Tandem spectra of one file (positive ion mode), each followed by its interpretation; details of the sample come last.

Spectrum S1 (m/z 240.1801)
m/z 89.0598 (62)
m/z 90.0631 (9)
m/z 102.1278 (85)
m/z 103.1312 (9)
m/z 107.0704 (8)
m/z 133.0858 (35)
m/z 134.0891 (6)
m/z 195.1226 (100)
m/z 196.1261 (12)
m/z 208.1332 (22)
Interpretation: Composition C10H26NO5+; not identified further. Likely class: Organooxygen compounds. This scan alone may not settle the call. Elutes at 39 s.
Peak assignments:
195.1226 = C8H19O5+ (loss of C2H7N)
107.0704 = C4H11O3+
89.0598 = C4H9O2+

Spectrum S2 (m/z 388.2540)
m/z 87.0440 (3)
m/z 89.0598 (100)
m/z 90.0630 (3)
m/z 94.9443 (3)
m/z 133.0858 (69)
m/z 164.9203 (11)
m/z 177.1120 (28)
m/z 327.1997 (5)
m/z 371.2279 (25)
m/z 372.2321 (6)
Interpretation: [M+NH4]+ of C16H34O9, probably Octaethylene glycol, OCCOCCOCCOCCOCCOCCOCCOCCO. Elutes at 42 s.
Ranked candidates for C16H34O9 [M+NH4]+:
Octaethylene glycol, OCCOCCOCCOCCOCCOCCOCCOCCO (0.90)
not listed (0.10)
Peak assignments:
371.2279 = C16H35O9+ (loss of NH3)
177.1120 = C8H17O4+ (*CCOCCOCCOCCO)
133.0858 = C6H13O3+ (*CCOCCOCCO)
89.0598 = C4H9O2+ (*CCOCCO)

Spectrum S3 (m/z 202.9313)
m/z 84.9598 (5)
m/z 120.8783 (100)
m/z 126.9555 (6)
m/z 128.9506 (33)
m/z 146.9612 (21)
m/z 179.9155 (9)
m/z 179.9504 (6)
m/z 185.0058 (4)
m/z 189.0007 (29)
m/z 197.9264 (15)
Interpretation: Likely inorganic or metal-containing ion. Elutes at 48 s.

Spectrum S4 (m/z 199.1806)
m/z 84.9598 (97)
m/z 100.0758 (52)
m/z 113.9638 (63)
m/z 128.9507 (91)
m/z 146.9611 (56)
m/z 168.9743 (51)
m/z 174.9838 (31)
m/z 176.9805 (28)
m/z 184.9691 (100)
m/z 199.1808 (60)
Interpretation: Best ion formula, uncertain: C11H23N2O+. This spectrum alone may not be enough to confirm it. Much of the strong signal is not assigned to this ion. Elutes at 49 s.

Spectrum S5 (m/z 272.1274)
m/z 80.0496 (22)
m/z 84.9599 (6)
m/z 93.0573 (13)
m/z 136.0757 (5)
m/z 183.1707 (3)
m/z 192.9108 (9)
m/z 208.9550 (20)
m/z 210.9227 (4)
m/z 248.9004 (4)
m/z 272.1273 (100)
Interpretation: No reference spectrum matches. No confident formula. Fragments with one fitting formula: 136.0757 C8H10NO+, 80.0496 C5H6N+. Elutes at 184 s.

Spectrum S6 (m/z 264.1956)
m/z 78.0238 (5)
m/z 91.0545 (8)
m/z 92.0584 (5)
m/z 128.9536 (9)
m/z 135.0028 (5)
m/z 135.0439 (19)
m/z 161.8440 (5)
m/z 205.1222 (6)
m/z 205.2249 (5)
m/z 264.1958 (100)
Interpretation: Best ion formula, uncertain: C16H26NO2+. Elutes at 224 s.

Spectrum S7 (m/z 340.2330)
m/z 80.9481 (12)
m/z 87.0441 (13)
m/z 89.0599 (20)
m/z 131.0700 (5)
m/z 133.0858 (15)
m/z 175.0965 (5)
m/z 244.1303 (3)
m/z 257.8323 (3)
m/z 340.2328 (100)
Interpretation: C15H34NO7+; most likely C15H30O7 as [M+NH4]+. No structure assigned. Elutes at 233 s.
Ranked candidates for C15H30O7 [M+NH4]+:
C=CCOCCOCCOCCOCCOCCOCCO (0.23)
C=C(C)OCCOCCOCCOCCOCCOCCO (0.04)
not listed (0.73)
Peak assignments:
340.2328 = C15H34NO7+ (precursor)
175.0965 = C8H15O4+
133.0858 = C6H13O3+
131.0700 = C6H11O3+
89.0599 = C4H9O2+
87.0441 = C4H7O2+

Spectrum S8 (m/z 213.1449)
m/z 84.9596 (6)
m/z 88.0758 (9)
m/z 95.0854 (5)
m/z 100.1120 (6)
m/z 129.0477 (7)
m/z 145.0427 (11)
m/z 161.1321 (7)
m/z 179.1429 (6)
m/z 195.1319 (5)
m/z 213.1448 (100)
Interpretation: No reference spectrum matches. No confident formula. Elutes at 262 s.

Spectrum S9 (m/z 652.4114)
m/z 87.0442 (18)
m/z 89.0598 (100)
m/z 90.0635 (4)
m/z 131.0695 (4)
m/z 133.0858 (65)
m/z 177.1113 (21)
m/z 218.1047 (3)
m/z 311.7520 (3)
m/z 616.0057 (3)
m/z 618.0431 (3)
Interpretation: [M+NH4]+ of C28H58O15, probably HO-PEG14-OH, OCCOCCOCCOCCOCCOCCOCCOCCOCCOCCOCCOCCOCCOCCO. Likely class: Organooxygen compounds. Elutes at 269 s.
Ranked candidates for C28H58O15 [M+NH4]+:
HO-PEG14-OH, OCCOCCOCCOCCOCCOCCOCCOCCOCCOCCOCCOCCOCCOCCO (0.85)
not listed (0.15)
Peak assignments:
177.1113 = C8H17O4+ (*CCOCCOCCOCCO)
133.0858 = C6H13O3+ (*CCOCCOCCO)
89.0598 = C4H9O2+ (*CCOCCO)
87.0442 = C4H7O2+

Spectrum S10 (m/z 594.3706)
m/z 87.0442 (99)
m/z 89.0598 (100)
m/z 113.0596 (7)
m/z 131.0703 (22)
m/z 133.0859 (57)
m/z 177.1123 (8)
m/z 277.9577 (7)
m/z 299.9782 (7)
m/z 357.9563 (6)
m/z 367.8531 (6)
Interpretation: C25H56NO14+; most likely C25H52O14 as [M+NH4]+. No structure assigned. Elutes at 272 s.
Peak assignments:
177.1123 = C8H17O4+
133.0859 = C6H13O3+
131.0703 = C6H11O3+
113.0596 = C6H9O2+
89.0598 = C4H9O2+
87.0442 = C4H7O2+

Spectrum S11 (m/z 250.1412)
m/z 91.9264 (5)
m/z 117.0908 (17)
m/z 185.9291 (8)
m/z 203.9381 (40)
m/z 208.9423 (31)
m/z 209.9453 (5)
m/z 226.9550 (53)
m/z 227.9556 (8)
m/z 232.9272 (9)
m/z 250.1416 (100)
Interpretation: Likely inorganic or metal-containing ion. Elutes at 281 s.

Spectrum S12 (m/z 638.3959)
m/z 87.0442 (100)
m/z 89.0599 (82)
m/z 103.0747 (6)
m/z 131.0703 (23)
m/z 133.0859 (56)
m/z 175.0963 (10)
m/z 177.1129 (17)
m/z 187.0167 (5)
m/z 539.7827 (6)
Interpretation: C27H60NO15+; most likely C27H56O15 as [M+NH4]+. No structure assigned. Elutes at 282 s.
Peak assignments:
177.1129 = C8H17O4+
175.0963 = C8H15O4+
133.0859 = C6H13O3+
131.0703 = C6H11O3+
103.0747 = C5H11O2+
89.0599 = C4H9O2+
87.0442 = C4H7O2+

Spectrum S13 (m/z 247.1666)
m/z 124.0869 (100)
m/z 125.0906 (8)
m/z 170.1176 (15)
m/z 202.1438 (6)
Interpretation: Best ion formula, uncertain: C12H19N6+. This spectrum alone may not be enough to confirm it. Elutes at 318 s.
Peak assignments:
124.0869 = C6H10N3+

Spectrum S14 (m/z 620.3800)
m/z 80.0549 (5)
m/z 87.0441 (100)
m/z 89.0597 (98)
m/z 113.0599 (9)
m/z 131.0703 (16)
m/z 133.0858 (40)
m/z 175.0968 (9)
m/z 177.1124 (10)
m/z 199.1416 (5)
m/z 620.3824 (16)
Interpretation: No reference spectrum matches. Formula candidates: C34H54NO9+ (81% of fragment height). Assuming C34H54NO9+: peaks explained: 175.0968 C8H15O4+, 131.0703 C6H11O3+, 113.0599 C6H9O2+, 87.0441 C4H7O2+. Elutes at 324 s.

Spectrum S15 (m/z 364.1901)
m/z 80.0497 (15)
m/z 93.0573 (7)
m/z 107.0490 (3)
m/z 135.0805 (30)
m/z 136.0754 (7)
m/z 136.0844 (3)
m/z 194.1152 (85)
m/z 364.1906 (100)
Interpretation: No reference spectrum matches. Formula candidates: C15H30N3O5S+ (92% of fragment height). The first would be C15H29N3O5S as [M+H]+. Assuming C15H30N3O5S+: assigned ions: 136.0754 C8H10NO+, 135.0805 C9H11O+, 80.0497 C5H6N+. Elutes at 345 s.

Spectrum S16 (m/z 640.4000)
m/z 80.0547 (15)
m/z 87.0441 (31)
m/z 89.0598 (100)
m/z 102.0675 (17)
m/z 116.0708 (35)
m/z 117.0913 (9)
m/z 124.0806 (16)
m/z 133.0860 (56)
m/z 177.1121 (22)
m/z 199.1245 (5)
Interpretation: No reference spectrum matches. No confident formula. Fragments with one fitting formula: 133.0860 C6H13O3+, 117.0913 C6H13O2+, 116.0708 C5H10NO2+, 89.0598 C4H9O2+, 87.0441 C4H7O2+. Elutes at 452 s.

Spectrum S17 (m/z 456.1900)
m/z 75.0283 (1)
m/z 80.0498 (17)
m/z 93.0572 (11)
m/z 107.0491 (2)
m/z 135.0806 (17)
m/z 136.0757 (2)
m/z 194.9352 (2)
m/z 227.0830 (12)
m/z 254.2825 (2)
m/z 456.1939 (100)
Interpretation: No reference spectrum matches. No confident formula. Fragments with one fitting formula: 136.0757 C8H10NO+, 135.0806 C9H11O+, 107.0491 C7H7O+, 80.0498 C5H6N+. Elutes at 454 s.

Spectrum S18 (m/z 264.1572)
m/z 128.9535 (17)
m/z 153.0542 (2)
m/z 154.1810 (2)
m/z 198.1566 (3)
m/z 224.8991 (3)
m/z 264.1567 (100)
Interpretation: Composition C13H23NNaO3+; not identified further. This ion alone may not settle the call. Elutes at 464 s.

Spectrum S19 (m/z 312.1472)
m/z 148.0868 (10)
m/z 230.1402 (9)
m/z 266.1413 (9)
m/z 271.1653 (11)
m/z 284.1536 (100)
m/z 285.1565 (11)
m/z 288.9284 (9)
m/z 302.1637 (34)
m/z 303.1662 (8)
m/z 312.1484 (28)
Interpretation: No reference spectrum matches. No confident formula. Losses from the precursor: CO to 284.1536. Fragments with one fitting formula: 148.0868 C8H10N3+. Elutes at 492 s.

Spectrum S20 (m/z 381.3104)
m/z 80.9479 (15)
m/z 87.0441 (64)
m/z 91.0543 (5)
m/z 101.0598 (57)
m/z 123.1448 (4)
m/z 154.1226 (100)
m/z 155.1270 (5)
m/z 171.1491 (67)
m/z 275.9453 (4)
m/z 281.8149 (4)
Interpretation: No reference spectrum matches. Formula candidates: C22H41N2O3+ (72% of fragment height). The first would be C22H40N2O3 as [M+H]+. Assuming C22H41N2O3+: main product ions: 171.1491 C9H19N2O+, 154.1226 C9H16NO+, 101.0598 C5H9O2+, 91.0543 C7H7+, 87.0441 C4H7O2+. Elutes at 508 s.

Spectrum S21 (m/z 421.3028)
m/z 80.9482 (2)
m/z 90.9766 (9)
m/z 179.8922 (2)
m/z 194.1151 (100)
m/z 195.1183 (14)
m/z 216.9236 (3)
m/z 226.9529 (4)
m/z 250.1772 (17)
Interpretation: Best ion formula, uncertain: C22H42N2NaO4+. Elutes at 510 s.
Peak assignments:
250.1772 = C13H25NNaO2+
194.1151 = C9H17NNaO2+

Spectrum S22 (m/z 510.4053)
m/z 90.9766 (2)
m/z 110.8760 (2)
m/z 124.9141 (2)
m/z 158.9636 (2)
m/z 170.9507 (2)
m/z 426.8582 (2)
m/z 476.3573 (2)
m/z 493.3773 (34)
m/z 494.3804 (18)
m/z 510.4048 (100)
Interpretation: Best ion formula, uncertain: C32H52N3O2+. Elutes at 526 s.
Ranked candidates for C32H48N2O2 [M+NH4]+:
1-N,1-N,3-N,3-N-tetracyclohexylbenzene-1,3-dicarboxamide, O=C(c1cccc(C(=O)N(C2CCCCC2)C2CCCCC2)c1)N(C1CCCCC1)C1CCCCC1 (0.12)
not listed (0.88)
Peak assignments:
510.4048 = C32H52N3O2+ (precursor)
493.3773 = C32H49N2O2+ (loss of NH3)

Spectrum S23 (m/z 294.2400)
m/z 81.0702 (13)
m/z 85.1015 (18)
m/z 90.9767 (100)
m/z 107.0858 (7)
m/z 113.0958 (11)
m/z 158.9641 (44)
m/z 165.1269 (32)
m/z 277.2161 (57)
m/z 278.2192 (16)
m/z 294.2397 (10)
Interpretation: Composition C16H33NNaO2+; not identified further. This ion alone may not settle the call. Much of the strong signal is not assigned to this ion. Elutes at 534 s.

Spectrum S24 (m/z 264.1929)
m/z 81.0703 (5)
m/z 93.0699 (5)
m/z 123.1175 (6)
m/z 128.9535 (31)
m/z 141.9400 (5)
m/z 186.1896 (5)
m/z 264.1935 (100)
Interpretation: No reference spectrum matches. No confident formula. Fragments with one fitting formula: 123.1175 C9H15+, 81.0703 C6H9+. Elutes at 541 s.

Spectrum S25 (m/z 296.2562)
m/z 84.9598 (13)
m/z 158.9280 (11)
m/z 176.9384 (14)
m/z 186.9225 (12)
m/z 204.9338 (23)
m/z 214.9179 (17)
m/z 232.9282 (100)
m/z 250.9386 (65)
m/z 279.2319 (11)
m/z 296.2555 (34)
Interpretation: Likely inorganic or metal-containing ion. Elutes at 543 s.

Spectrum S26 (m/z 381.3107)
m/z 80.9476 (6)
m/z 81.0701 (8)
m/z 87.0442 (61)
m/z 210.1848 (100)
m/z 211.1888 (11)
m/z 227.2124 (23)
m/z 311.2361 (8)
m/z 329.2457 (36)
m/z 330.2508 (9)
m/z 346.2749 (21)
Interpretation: Best ion formula, uncertain: C22H41N2O3+. Elutes at 552 s.
Peak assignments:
346.2749 = C22H36NO2+ (loss of H2O + NH3)
227.2124 = C13H27N2O+
210.1848 = C13H24NO+
87.0442 = C4H7O2+
81.0701 = C6H9+

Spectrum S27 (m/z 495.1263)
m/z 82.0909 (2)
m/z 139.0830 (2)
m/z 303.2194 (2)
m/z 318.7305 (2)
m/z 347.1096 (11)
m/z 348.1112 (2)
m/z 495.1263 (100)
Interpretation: Best ion formula, uncertain: C24H24NaO10+. Elutes at 553 s.

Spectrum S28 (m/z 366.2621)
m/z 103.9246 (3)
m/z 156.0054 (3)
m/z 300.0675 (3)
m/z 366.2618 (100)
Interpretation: Best ion formula, uncertain: C19H37NNaO4+. This ion alone may not settle the call. Elutes at 555 s.

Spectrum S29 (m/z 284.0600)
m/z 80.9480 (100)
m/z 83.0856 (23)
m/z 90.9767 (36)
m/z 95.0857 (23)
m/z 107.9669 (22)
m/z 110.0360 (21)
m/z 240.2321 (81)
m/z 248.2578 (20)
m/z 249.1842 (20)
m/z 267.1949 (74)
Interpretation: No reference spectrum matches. No confident formula. Fragments with one fitting formula: 95.0857 C7H11+, 83.0856 C6H11+. Elutes at 559 s.

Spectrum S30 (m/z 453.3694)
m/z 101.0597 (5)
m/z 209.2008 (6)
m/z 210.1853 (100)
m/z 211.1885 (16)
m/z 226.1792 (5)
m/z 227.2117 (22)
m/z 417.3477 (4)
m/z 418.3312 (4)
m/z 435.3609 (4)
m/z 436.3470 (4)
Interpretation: Best ion formula, uncertain: C26H49N2O4+. Elutes at 565 s.
Peak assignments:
418.3312 = C26H44NO3+ (loss of H2O + NH3)
227.2117 = C13H27N2O+
210.1853 = C13H24NO+
209.2008 = C13H25N2+
101.0597 = C5H9O2+

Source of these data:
Acquired on: Q Exactive
This injection: run type: blank; method: positive mode
Dataset: Marine DOM Hawaii K-Bay Survey
Tags: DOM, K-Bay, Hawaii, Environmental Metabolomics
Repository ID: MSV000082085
